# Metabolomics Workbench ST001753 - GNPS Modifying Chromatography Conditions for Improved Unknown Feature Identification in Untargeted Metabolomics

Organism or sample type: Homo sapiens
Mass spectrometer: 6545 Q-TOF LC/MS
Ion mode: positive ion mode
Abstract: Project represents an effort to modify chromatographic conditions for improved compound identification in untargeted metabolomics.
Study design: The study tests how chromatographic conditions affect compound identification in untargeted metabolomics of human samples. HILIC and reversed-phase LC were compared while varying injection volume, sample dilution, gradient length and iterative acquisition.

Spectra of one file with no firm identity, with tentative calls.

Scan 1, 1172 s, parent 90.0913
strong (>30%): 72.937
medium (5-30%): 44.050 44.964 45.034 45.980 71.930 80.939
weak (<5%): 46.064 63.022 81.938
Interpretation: Mass differences fit C2H6O to 44.050. Ion formula C4H12NO+; adduct and structure open. Some main peaks are unassigned, so the spectrum may be mixed.

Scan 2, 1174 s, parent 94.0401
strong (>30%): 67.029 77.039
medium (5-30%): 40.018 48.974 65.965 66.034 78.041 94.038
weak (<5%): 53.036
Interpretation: Mass differences fit HCN to 67.029. C4H4N3+; most likely C4H3N3 as [M+H]+. No structure assigned. Some main peaks are unassigned, so the spectrum may be mixed.

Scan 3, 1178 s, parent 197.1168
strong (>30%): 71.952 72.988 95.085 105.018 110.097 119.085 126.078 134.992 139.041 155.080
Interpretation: Small ions: 119.085 C9H11+, 95.085 C7H11+. Formula: undetermined. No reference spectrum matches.

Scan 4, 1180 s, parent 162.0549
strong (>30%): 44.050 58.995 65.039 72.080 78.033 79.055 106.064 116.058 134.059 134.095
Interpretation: Mass differences fit CO to 134.059. C9H8NO2+; most likely C9H7NO2 as [M+H]+. No structure assigned.

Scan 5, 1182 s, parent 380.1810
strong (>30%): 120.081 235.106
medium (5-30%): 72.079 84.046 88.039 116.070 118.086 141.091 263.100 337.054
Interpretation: Ion formula probably C18H26N3O6+.
Ranked candidates for C18H25N3O6 [M+H]+: Asp-Phe-Val, CC(C)C(NC(=O)C(Cc1ccccc1)NC(=O)C(N)CC(=O)O)C(=O)O 0.20; Phe-Asp-Val, CC(C)C(NC(=O)C(CC(=O)O)NC(=O)C(N)Cc1ccccc1)C(=O)O 0.09; CC(C)C(NC(=O)C(Cc1ccccc1)NC(=O)C(CO)NC=O)C(=O)O (in silico) 0.03; none of these 0.68

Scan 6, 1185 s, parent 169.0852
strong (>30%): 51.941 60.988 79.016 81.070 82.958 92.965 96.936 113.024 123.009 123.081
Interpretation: Mass differences fit C4H8 to 113.024. Small ions: 113.024 C5H5O3+, 81.070 C6H9+. Formula: undetermined. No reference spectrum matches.

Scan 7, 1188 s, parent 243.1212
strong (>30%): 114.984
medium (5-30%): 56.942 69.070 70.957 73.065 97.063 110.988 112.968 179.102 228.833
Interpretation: Small ions: 73.065 C4H9O+. Formula: undetermined. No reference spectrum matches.

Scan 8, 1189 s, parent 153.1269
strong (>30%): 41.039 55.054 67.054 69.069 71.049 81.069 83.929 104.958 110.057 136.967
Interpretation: Ion formula probably C10H17O+.

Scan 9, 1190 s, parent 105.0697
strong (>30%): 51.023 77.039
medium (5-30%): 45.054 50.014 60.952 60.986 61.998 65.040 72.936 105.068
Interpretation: Mass differences fit C2H4 to 77.039. Ion formula probably C8H9+. This spectrum alone may not be enough to confirm it.

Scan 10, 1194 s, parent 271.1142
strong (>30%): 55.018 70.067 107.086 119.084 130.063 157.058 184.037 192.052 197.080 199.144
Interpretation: Small ions: 107.086 C8H11+, 55.018 C3H3O+. Formula: undetermined. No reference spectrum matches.

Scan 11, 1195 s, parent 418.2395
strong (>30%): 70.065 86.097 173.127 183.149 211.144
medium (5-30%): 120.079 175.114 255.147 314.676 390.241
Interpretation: Small ions: 70.065 C4H8N+. Often a marker: 70.065 (proline immonium); isomers are possible. Formula: undetermined. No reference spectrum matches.

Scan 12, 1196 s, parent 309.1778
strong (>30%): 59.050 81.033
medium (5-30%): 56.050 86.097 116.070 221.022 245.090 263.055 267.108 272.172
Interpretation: Small ions: 81.033 C5H5O+, 56.050 C3H6N+. Formula: undetermined. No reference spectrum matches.

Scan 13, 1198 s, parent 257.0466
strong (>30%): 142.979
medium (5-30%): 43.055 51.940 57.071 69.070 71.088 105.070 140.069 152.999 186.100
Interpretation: Small ions: 105.070 C8H9+. Formula: undetermined. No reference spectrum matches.

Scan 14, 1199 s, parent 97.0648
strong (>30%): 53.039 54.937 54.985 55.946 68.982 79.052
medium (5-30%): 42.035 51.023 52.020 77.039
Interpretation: Mass differences fit C2H6O to 51.023. C6H9O+; most likely C6H8O as [M+H]+. No structure assigned. Some main peaks are unassigned, so the spectrum may be mixed.

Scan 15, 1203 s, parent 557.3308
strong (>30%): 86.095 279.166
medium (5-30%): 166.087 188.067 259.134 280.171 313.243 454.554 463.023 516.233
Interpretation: Possibly a dimer of the ion at 279.166. Formula: undetermined. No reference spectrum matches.
